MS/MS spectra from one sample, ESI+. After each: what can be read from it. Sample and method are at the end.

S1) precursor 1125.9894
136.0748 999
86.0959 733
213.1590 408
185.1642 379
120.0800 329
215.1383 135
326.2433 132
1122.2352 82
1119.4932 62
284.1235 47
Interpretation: Small ions: 120.0800 C8H10N+, 86.0959 C5H12N+. No confident formula. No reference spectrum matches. Elutes at 491 s.

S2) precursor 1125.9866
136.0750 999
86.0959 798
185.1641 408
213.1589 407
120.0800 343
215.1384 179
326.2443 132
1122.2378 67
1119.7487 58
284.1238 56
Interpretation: Small ions: 120.0800 C8H10N+, 86.0959 C5H12N+. No confident formula. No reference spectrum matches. Elutes at 494 s.

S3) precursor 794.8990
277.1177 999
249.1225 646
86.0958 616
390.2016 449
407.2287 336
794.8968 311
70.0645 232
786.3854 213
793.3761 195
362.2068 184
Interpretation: Small ions: 86.0958 C5H12N+, 70.0645 C4H8N+. No confident formula. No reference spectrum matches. Elutes at 564 s.

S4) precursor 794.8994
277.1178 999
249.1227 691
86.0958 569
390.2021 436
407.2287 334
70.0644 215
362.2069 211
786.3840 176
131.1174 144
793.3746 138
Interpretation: Small ions: 86.0958 C5H12N+, 70.0644 C4H8N+. No confident formula. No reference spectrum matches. Elutes at 566 s.

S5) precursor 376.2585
376.2587 999 C21H34N3O3+ (precursor)
292.2014 211 C16H26N3O2+ loss of C5H8O
209.1278 189 C11H17N2O2+
302.1861 166 C17H24N3O2+ loss of C4H10O
275.1752 105 C16H23N2O2+
218.1284 95 C12H16N3O+
125.0702 41 C6H9N2O+
Interpretation: [M+H]+ of C21H33N3O3; best candidate, uncertain: CC(C)(C)C(=O)Nc1cc(NC(=O)C(C)(C)C)cc(NC(=O)C(C)(C)C)c1. Elutes at 620 s.
Candidates for C21H33N3O3 [M+H]+, with the chance of each: CC(C)(C)C(=O)Nc1cc(NC(=O)C(C)(C)C)cc(NC(=O)C(C)(C)C)c1, p=0.68 | none of these, p=0.32

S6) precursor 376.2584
376.2593 999 C21H34N3O3+ (precursor)
292.2022 239
209.1279 196 C11H17N2O2+
302.1861 194 C17H24N3O2+ loss of C4H10O
275.1752 115 C16H23N2O2+
218.1284 96 C12H16N3O+
125.0707 39 C6H9N2O+
Interpretation: [M+H]+ of C21H33N3O3; best candidate, uncertain: CC(C)(C)C(=O)Nc1cc(NC(=O)C(C)(C)C)cc(NC(=O)C(C)(C)C)c1. Elutes at 621 s.
Candidates for C21H33N3O3 [M+H]+, with the chance of each: CC(C)(C)C(=O)Nc1cc(NC(=O)C(C)(C)C)cc(NC(=O)C(C)(C)C)c1, p=0.68 | none of these, p=0.32

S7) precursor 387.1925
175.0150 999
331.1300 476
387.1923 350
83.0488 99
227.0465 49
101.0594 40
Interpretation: Best ion formula, uncertain: C21H27N2O5+. A better scan would help confirm this. Elutes at 657 s.

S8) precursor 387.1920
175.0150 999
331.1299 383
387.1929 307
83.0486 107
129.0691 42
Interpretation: Best ion formula, uncertain: C21H27N2O5+. A better scan would help confirm this. Elutes at 663 s.

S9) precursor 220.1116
220.1118 999 C16H14N+ (precursor)
143.0727 419 C10H9N+•
92.0495 368 C6H6N+
128.0621 332 C10H8+•
115.0541 266 C9H7+
204.0809 48 C15H10N+ loss of CH4
218.0957 44
Interpretation: Likely N-phenyl-2H-naphthalen-1-imine, C1=Cc2ccccc2C(=Nc2ccccc2)C1 (C16H13N, [M+H]+). Elutes at 748 s.
Candidates for C16H13N [M+H]+, with the chance of each: N-phenyl-2H-naphthalen-1-imine, C1=Cc2ccccc2C(=Nc2ccccc2)C1, p=0.72 | N-phenyl-1H-naphthalen-2-imine, C1=Cc2ccccc2CC1=Nc1ccccc1, p=0.06 | none of these, p=0.22

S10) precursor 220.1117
220.1121 999 C16H14N+ (precursor)
143.0726 443 C10H9N+•
92.0493 372 C6H6N+
128.0618 326 C10H8+•
115.0541 273 C9H7+
204.0816 34
Interpretation: Likely N-phenyl-2H-naphthalen-1-imine, C1=Cc2ccccc2C(=Nc2ccccc2)C1 (C16H13N, [M+H]+). Likely class: Naphthalenes. Elutes at 749 s.
Candidates for C16H13N [M+H]+, with the chance of each: N-phenyl-2H-naphthalen-1-imine, C1=Cc2ccccc2C(=Nc2ccccc2)C1, p=0.72 | N-phenyl-1H-naphthalen-2-imine, C1=Cc2ccccc2CC1=Nc1ccccc1, p=0.06 | none of these, p=0.22

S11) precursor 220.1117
220.1117 999 C16H14N+ (precursor)
143.0727 407 C10H9N+•
128.0616 355 C10H8+•
92.0491 322 C6H6N+
115.0536 263 C9H7+
204.0810 54 C15H10N+ loss of CH4
Interpretation: Likely N-phenyl-2H-naphthalen-1-imine, C1=Cc2ccccc2C(=Nc2ccccc2)C1 (C16H13N, [M+H]+). Likely class: Naphthalenes. Elutes at 751 s.
Candidates for C16H13N [M+H]+, with the chance of each: N-phenyl-2H-naphthalen-1-imine, C1=Cc2ccccc2C(=Nc2ccccc2)C1, p=0.72 | N-phenyl-1H-naphthalen-2-imine, C1=Cc2ccccc2CC1=Nc1ccccc1, p=0.06 | none of these, p=0.22

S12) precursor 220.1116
220.1111 999 C16H14N+ (precursor)
143.0724 408 C10H9N+•
128.0617 340 C10H8+•
92.0490 335 C6H6N+
115.0535 258 C9H7+
204.0817 43
Interpretation: Likely N-phenyl-2H-naphthalen-1-imine, C1=Cc2ccccc2C(=Nc2ccccc2)C1 (C16H13N, [M+H]+). Likely class: Naphthalenes. Elutes at 765 s.
Candidates for C16H13N [M+H]+, with the chance of each: N-phenyl-2H-naphthalen-1-imine, C1=Cc2ccccc2C(=Nc2ccccc2)C1, p=0.72 | N-phenyl-1H-naphthalen-2-imine, C1=Cc2ccccc2CC1=Nc1ccccc1, p=0.06 | none of these, p=0.22

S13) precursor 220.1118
220.1113 999 C16H14N+ (precursor)
143.0724 413 C10H9N+•
128.0616 383 C10H8+•
92.0491 339 C6H6N+
115.0537 262 C9H7+
204.0809 51 C15H10N+ loss of CH4
Interpretation: Likely N-phenyl-2H-naphthalen-1-imine, C1=Cc2ccccc2C(=Nc2ccccc2)C1 (C16H13N, [M+H]+). Elutes at 766 s.
Candidates for C16H13N [M+H]+, with the chance of each: N-phenyl-2H-naphthalen-1-imine, C1=Cc2ccccc2C(=Nc2ccccc2)C1, p=0.72 | N-phenyl-1H-naphthalen-2-imine, C1=Cc2ccccc2CC1=Nc1ccccc1, p=0.06 | none of these, p=0.22

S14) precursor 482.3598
104.1066 999 C5H14NO+
482.3595 793 C24H53NO6P+ (precursor)
184.0729 452
86.0960 229 C5H12N+
124.9994 215 C2H6O4P+
71.0726 22
Interpretation: Probably LPC O-16:0, C24H52NO6P, as [M+H]+. Elutes at 773 s.

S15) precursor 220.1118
220.1116 999 C16H14N+ (precursor)
143.0723 462 C10H9N+•
128.0617 384 C10H8+•
92.0491 336 C6H6N+
115.0540 296 C9H7+
204.0796 37 C15H10N+ loss of CH4
Interpretation: Likely N-phenyl-2H-naphthalen-1-imine, C1=Cc2ccccc2C(=Nc2ccccc2)C1 (C16H13N, [M+H]+). Elutes at 777 s.
Candidates for C16H13N [M+H]+, with the chance of each: N-phenyl-2H-naphthalen-1-imine, C1=Cc2ccccc2C(=Nc2ccccc2)C1, p=0.72 | N-phenyl-1H-naphthalen-2-imine, C1=Cc2ccccc2CC1=Nc1ccccc1, p=0.06 | none of these, p=0.22

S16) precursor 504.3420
104.1068 999 C5H14NO+
504.3426 988 C24H52NNaO6P+ (precursor)
445.2689 354 C21H43NaO6P+ loss of C3H9N
86.0962 259 C5H12N+
146.9819 238 C2H5NaO4P+
105.1097 31
Interpretation: A weak lead: LPC O-16:0, C24H52NO6P, [M+Na]+. Elutes at 787 s.

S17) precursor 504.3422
504.3399 999 C24H52NNaO6P+ (precursor)
104.1066 677 C5H14NO+
445.2680 315 C21H43NaO6P+ loss of C3H9N
361.2731 191 C23H37O3+
86.0959 151 C5H12N+
105.1094 42
Interpretation: A weak lead: LPC O-16:0, C24H52NO6P, [M+Na]+. Elutes at 790 s.

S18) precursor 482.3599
104.1063 999 C5H14NO+
482.3586 521 C24H53NO6P+ (precursor)
184.0724 480
86.0957 257 C5H12N+
124.9991 251 C2H6O4P+
71.0723 22
Interpretation: Probably LPC O-16:0, C24H52NO6P, as [M+H]+. Elutes at 803 s.

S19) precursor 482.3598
104.1065 999 C5H14NO+
482.3592 547 C24H53NO6P+ (precursor)
184.0727 456
124.9994 253 C2H6O4P+
86.0960 238 C5H12N+
71.0724 21
Interpretation: Probably LPC O-16:0, C24H52NO6P, as [M+H]+. Elutes at 805 s.

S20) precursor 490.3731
104.1065 999 C5H14NO+
490.3731 625 C26H52NO7+ (precursor)
132.1014 201 C6H14NO2+
86.0960 42 C5H12N+
Interpretation: Likely LDGCC 16:0, CCCCCCCCCCCCCCCC(=O)OCC(O)COC(OCC[N+](C)(C)C)C(=O)[O-] or a close isomer (C26H51NO7, [M+H]+). Elutes at 819 s.
Candidates for C26H51NO7 [M+H]+, with the chance of each: LDGCC 16:0, CCCCCCCCCCCCCCCC(=O)OCC(O)COC(OCC[N+](C)(C)C)C(=O)[O-], p=0.84 | none of these, p=0.16

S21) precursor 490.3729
104.1065 999 C5H14NO+
490.3725 554 C26H52NO7+ (precursor)
132.1013 226 C6H14NO2+
86.0960 37
73.0278 28
Interpretation: Likely LDGCC 16:0, CCCCCCCCCCCCCCCC(=O)OCC(O)COC(OCC[N+](C)(C)C)C(=O)[O-] or a close isomer (C26H51NO7, [M+H]+). Elutes at 820 s.
Candidates for C26H51NO7 [M+H]+, with the chance of each: LDGCC 16:0, CCCCCCCCCCCCCCCC(=O)OCC(O)COC(OCC[N+](C)(C)C)C(=O)[O-], p=0.84 | none of these, p=0.16

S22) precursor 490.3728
104.1066 999 C5H14NO+
490.3730 519 C26H52NO7+ (precursor)
132.1015 255 C6H14NO2+
86.0960 45 C5H12N+
73.0278 33
Interpretation: Likely LDGCC 16:0, CCCCCCCCCCCCCCCC(=O)OCC(O)COC(OCC[N+](C)(C)C)C(=O)[O-] or a close isomer (C26H51NO7, [M+H]+). Elutes at 821 s.
Candidates for C26H51NO7 [M+H]+, with the chance of each: LDGCC 16:0, CCCCCCCCCCCCCCCC(=O)OCC(O)COC(OCC[N+](C)(C)C)C(=O)[O-], p=0.84 | none of these, p=0.16

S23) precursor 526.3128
184.0733 999
341.3052 765 C21H41O3+
88.0390 302 C3H6NO2+
106.0496 263 C3H8NO3+
524.3704 203
98.9840 195 H4O4P+
421.2706 163 C21H42O6P+
526.3118 132 C24H49NO9P+ (precursor)
155.0101 116 C3H8O5P+
124.9996 98 C2H6O4P+
Interpretation: A weak lead: LPS 18:0, C24H48NO9P, [M+H]+. Elutes at 831 s.

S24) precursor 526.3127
184.0733 999
341.3053 486 C21H41O3+
524.3710 199
88.0388 164 C3H6NO2+
106.0497 149 C3H8NO3+
421.2727 100
155.0101 91 C3H8O5P+
124.9995 77 C2H6O4P+
71.0848 30
Interpretation: A weak lead: LPS 18:0, C24H48NO9P, [M+H]+. Elutes at 833 s.

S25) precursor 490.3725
104.1065 999 C5H14NO+
490.3725 576 C26H52NO7+ (precursor)
132.1014 260 C6H14NO2+
105.1098 63
86.0959 45 C5H12N+
73.0278 33
Interpretation: Likely LDGCC 16:0, CCCCCCCCCCCCCCCC(=O)OCC(O)COC(OCC[N+](C)(C)C)C(=O)[O-] or a close isomer (C26H51NO7, [M+H]+). Elutes at 834 s.
Candidates for C26H51NO7 [M+H]+, with the chance of each: LDGCC 16:0, CCCCCCCCCCCCCCCC(=O)OCC(O)COC(OCC[N+](C)(C)C)C(=O)[O-], p=0.84 | none of these, p=0.16

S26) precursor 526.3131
184.0728 999
341.3043 374 C21H41O3+
524.3700 275
104.1066 225 C5H14NO+
88.0387 148 C3H6NO2+
86.0958 128 C5H12N+
106.0494 119 C3H8NO3+
124.9993 105 C2H6O4P+
421.2701 80 C21H42O6P+
155.0092 59 C3H8O5P+
Interpretation: A weak lead: LPS 18:0, C24H48NO9P, [M+H]+. Elutes at 834 s.

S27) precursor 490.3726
104.1065 999 C5H14NO+
490.3732 603 C26H52NO7+ (precursor)
132.1013 257 C6H14NO2+
105.1098 61
86.0957 48 C5H12N+
73.0277 29
Interpretation: Likely LDGCC 16:0, CCCCCCCCCCCCCCCC(=O)OCC(O)COC(OCC[N+](C)(C)C)C(=O)[O-] or a close isomer (C26H51NO7, [M+H]+). Elutes at 837 s.
Candidates for C26H51NO7 [M+H]+, with the chance of each: LDGCC 16:0, CCCCCCCCCCCCCCCC(=O)OCC(O)COC(OCC[N+](C)(C)C)C(=O)[O-], p=0.84 | none of these, p=0.16

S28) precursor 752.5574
184.0727 999
752.5575 235 C43H79NO7P+ (precursor)
361.2731 186 C23H37O3+
119.0848 65 C9H11+
91.0537 49 C7H7+
81.0690 48 C6H9+
Interpretation: Best ion formula, uncertain: C43H79NO7P+. Elutes at 849 s.

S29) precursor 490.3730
104.1064 999 C5H14NO+
490.3730 536 C26H52NO7+ (precursor)
132.1012 247 C6H14NO2+
105.1098 59
86.0958 42 C5H12N+
73.0276 31
Interpretation: Likely LDGCC 16:0, CCCCCCCCCCCCCCCC(=O)OCC(O)COC(OCC[N+](C)(C)C)C(=O)[O-] or a close isomer (C26H51NO7, [M+H]+). Elutes at 849 s.
Candidates for C26H51NO7 [M+H]+, with the chance of each: LDGCC 16:0, CCCCCCCCCCCCCCCC(=O)OCC(O)COC(OCC[N+](C)(C)C)C(=O)[O-], p=0.84 | none of these, p=0.16

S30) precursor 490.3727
104.1064 999 C5H14NO+
490.3724 538 C26H52NO7+ (precursor)
132.1012 230 C6H14NO2+
86.0960 41 C5H12N+
73.0277 29
Interpretation: Likely LDGCC 16:0, CCCCCCCCCCCCCCCC(=O)OCC(O)COC(OCC[N+](C)(C)C)C(=O)[O-] or a close isomer (C26H51NO7, [M+H]+). Elutes at 851 s.
Candidates for C26H51NO7 [M+H]+, with the chance of each: LDGCC 16:0, CCCCCCCCCCCCCCCC(=O)OCC(O)COC(OCC[N+](C)(C)C)C(=O)[O-], p=0.84 | none of these, p=0.16

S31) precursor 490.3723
104.1062 999 C5H14NO+
490.3723 525 C26H52NO7+ (precursor)
132.1010 228 C6H14NO2+
86.0957 39
Interpretation: Likely LDGCC 16:0, CCCCCCCCCCCCCCCC(=O)OCC(O)COC(OCC[N+](C)(C)C)C(=O)[O-] or a close isomer (C26H51NO7, [M+H]+). Elutes at 852 s.
Candidates for C26H51NO7 [M+H]+, with the chance of each: LDGCC 16:0, CCCCCCCCCCCCCCCC(=O)OCC(O)COC(OCC[N+](C)(C)C)C(=O)[O-], p=0.84 | none of these, p=0.16

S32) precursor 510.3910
104.1063 999 C5H14NO+
510.3900 503 C26H57NO6P+ (precursor)
184.0725 444
86.0959 219 C5H12N+
124.9990 215 C2H6O4P+
Interpretation: Probably LPC O-18:0, C26H56NO6P, as [M+H]+. Elutes at 860 s.

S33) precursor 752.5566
184.0722 999
361.2727 221 C23H37O3+
752.5530 214 C43H79NO7P+ (precursor)
95.0849 61 C7H11+
119.0849 61 C9H11+
81.0694 44 C6H9+
Interpretation: Best ion formula, uncertain: C43H79NO7P+. Elutes at 861 s.

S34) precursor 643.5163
518.4912 999 C34H64NO2+
262.2517 707 C18H32N+
280.2629 361 C18H34NO+
520.5059 349 C34H66NO2+
500.4794 267 C34H62NO+
643.5148 249 C36H72N2O5P+ (precursor)
95.0848 166 C7H11+
81.0691 118 C6H9+
97.1004 80 C7H13+
119.0850 70 C9H11+
Interpretation: C36H72N2O5P+; most likely C36H71N2O5P as [M+H]+. No structure assigned. Elutes at 891 s.
Candidates for C36H71N2O5P [M+H]+, with the chance of each: CCCCCCCCCC=CCCC=CC(O)C(COP(=O)(O)CCN)NC(=O)CCCCCCCCCCCCCCC, p=0.57 | none of these, p=0.43

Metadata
Organism or sample type: Orbicella faveolata
Instrument: impact II
Preparation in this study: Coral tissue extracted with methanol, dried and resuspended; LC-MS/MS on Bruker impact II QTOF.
This injection: time: Summer; setting: ECA; treatment: amoxicillin and epoxy; material: coral tissue extract
Project: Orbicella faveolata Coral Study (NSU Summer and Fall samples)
